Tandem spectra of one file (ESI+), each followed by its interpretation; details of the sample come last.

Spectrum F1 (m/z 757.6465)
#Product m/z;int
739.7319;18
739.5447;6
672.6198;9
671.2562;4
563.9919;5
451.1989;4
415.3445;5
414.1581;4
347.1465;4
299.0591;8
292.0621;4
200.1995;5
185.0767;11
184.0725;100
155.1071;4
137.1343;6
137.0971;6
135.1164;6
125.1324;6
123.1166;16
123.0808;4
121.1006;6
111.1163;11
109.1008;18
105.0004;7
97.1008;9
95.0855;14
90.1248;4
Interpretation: Fragments with one fitting formula: 135.1164 C10H15+, 125.1324 C9H17+, 123.1166 C9H15+, 121.1006 C9H13+, 111.1163 C8H15+, 109.1008 C8H13+, 97.1008 C7H13+, 95.0855 C7H11+. Retention time: 3964 s.

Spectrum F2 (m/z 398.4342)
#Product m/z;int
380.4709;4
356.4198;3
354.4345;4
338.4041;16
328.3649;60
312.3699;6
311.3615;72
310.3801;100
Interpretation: Ion formula probably C26H56NO+. A better scan would help confirm this. Much of the strong signal is not assigned to this ion. Retention time: 3977 s.

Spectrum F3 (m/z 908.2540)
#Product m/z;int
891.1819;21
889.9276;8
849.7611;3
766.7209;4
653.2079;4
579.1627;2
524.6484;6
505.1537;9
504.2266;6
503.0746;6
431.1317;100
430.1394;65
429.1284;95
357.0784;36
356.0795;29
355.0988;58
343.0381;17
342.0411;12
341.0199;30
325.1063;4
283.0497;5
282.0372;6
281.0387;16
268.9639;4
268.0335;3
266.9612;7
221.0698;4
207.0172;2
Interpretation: Reads as siloxane background ion. A better scan would help confirm this. Retention time: 3985 s.

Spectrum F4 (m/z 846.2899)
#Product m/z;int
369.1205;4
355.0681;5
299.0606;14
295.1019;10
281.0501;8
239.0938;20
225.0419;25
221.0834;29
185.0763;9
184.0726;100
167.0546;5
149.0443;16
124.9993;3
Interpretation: Reads as siloxane background ion. Retention time: 3986 s.

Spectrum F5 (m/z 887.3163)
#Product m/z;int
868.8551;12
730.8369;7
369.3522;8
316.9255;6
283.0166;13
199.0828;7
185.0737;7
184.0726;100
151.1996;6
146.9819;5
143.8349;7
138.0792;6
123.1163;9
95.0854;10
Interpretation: Fragments with one fitting formula: 123.1163 C9H15+, 95.0854 C7H11+. Retention time: 3992 s.

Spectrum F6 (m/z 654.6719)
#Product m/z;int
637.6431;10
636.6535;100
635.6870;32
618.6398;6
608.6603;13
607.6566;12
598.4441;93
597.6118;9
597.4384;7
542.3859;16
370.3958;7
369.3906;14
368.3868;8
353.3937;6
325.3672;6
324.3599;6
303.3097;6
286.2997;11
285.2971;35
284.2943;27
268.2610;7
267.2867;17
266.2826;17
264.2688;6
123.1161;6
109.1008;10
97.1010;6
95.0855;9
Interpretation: Fragments with one fitting formula: 123.1161 C9H15+, 109.1008 C8H13+, 97.1010 C7H13+, 95.0855 C7H11+. Retention time: 3993 s.

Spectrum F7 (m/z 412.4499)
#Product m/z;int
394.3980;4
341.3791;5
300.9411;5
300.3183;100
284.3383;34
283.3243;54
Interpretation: Composition C27H58NO+; not identified further. A better scan would help confirm this. Much of the strong signal is not assigned to this ion. Retention time: 4002 s.

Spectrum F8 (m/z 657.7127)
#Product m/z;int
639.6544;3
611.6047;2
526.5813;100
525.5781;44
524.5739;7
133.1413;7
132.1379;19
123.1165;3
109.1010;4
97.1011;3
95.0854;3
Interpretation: Reads as inorganic or metal-containing ion. Retention time: 4003 s.

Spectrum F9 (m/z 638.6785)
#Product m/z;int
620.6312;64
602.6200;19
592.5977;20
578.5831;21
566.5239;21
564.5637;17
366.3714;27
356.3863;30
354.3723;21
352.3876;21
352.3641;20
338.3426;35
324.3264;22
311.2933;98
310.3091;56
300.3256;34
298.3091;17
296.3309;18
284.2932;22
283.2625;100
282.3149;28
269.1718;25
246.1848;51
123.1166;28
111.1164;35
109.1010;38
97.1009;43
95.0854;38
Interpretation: Ion formula probably C42H88NO2+. A better scan would help confirm this. Retention time: 4015 s.
Annotated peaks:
95.0854 = C7H11+
97.1009 = C7H13+
109.1010 = C8H13+
111.1164 = C8H15+
123.1166 = C9H15+
282.3149 = C19H40N+
283.2625 = C18H35O2+
284.2932 = C18H38NO+
296.3309 = C20H42N+
298.3091 = C19H40NO+
300.3256 = C19H42NO+
310.3091 = C20H40NO+
311.2933 = C20H39O2+
324.3264 = C21H42NO+
338.3426 = C22H44NO+
354.3723 = C23H48NO+
356.3863 = C23H50NO+

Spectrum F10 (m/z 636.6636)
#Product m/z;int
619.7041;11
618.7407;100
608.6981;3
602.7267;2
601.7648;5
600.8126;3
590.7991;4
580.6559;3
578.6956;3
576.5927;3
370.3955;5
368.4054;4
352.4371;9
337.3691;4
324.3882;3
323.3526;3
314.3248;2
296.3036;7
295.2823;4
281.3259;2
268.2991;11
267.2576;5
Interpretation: Ion formula probably C42H86NO2+. Retention time: 4017 s.

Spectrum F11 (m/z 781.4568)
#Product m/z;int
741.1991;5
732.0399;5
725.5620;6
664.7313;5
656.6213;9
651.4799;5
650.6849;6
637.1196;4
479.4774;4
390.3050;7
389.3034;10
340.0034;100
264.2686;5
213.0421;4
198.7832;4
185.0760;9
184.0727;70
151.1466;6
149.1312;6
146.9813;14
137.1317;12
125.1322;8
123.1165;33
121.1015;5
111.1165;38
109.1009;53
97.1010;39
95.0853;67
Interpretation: Fragments with one fitting formula: 137.1317 C10H17+, 125.1322 C9H17+, 123.1165 C9H15+, 121.1015 C9H13+, 111.1165 C8H15+, 109.1009 C8H13+, 97.1010 C7H13+, 95.0853 C7H11+. Retention time: 4026 s.

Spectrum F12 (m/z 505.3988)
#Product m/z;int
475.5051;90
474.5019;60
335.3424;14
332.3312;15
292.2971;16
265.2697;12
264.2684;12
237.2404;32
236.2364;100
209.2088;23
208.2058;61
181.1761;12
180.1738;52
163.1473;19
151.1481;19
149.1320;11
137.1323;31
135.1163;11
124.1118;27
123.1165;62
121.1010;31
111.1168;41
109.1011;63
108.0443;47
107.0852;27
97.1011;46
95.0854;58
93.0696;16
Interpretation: Fragments with one fitting formula: 163.1473 C12H19+, 151.1481 C11H19+, 149.1320 C11H17+, 137.1323 C10H17+, 135.1163 C10H15+, 124.1118 C8H14N+, 123.1165 C9H15+, 121.1010 C9H13+, 111.1168 C8H15+, 109.1011 C8H13+, 107.0852 C8H11+, 97.1011 C7H13+, 95.0854 C7H11+, 93.0696 C7H9+. Retention time: 4027 s.

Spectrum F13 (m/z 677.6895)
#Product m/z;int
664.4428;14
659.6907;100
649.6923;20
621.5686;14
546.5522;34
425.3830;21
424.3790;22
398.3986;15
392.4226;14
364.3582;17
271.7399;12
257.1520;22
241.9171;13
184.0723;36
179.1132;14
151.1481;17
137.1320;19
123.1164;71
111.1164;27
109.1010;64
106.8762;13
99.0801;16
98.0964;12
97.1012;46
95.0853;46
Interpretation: Losses from the precursor: CO to 649.6923. Fragments with one fitting formula: 151.1481 C11H19+, 137.1320 C10H17+, 123.1164 C9H15+, 111.1164 C8H15+, 109.1010 C8H13+, 98.0964 C6H12N+, 97.1012 C7H13+, 95.0853 C7H11+. Retention time: 4027 s.

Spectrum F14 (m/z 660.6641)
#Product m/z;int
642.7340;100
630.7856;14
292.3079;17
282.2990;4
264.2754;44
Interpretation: Ion formula probably C44H86NO2+. A better scan would help confirm this. Much of the strong signal is not assigned to this ion. Retention time: 4031 s.

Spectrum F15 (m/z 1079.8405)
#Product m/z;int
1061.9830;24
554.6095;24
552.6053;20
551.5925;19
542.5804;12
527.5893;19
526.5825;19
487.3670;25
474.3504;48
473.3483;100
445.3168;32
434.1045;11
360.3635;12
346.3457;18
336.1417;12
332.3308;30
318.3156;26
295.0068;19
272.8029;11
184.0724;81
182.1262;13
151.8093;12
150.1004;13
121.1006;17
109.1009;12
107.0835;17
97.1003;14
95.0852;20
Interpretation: Fragments with one fitting formula: 121.1006 C9H13+, 109.1009 C8H13+, 97.1003 C7H13+, 95.0852 C7H11+. Retention time: 4037 s.

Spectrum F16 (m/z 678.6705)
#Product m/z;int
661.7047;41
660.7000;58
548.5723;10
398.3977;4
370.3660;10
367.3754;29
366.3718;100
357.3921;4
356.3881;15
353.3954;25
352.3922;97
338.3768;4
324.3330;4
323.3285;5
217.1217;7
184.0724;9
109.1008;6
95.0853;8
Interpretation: Reads as inorganic or metal-containing ion. A better scan would help confirm this. Retention time: 4039 s.

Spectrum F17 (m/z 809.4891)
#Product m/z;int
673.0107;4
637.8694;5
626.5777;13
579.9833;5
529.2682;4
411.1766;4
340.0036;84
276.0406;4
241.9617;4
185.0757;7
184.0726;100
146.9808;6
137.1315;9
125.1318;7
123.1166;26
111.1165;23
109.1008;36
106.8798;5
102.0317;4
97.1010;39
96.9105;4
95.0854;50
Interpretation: Fragments with one fitting formula: 137.1315 C10H17+, 125.1318 C9H17+, 123.1166 C9H15+, 111.1165 C8H15+, 109.1008 C8H13+, 97.1010 C7H13+, 95.0854 C7H11+. Retention time: 4042 s.

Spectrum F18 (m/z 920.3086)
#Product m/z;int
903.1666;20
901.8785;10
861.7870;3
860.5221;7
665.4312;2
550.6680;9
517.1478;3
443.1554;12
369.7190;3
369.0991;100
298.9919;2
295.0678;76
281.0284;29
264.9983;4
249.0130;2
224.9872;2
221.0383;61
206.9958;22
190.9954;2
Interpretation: Reads as siloxane background ion. A better scan would help confirm this. Retention time: 4044 s.

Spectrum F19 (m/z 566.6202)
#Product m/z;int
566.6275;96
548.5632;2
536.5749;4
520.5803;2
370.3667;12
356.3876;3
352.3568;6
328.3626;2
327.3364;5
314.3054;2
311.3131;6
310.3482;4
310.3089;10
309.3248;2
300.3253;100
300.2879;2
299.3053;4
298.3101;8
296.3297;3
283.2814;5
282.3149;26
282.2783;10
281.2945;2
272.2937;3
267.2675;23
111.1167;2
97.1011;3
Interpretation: Formula candidates: C38H80NO+ 0.45. Retention time: 4050 s.

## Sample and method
Organism: Homo sapiens
Instrument: LTQ Orbitrap Velos
Time: 36 h
Method: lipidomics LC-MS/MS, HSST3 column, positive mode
Treatment: mock infection (control)
Material: primary lung fibroblasts
Project: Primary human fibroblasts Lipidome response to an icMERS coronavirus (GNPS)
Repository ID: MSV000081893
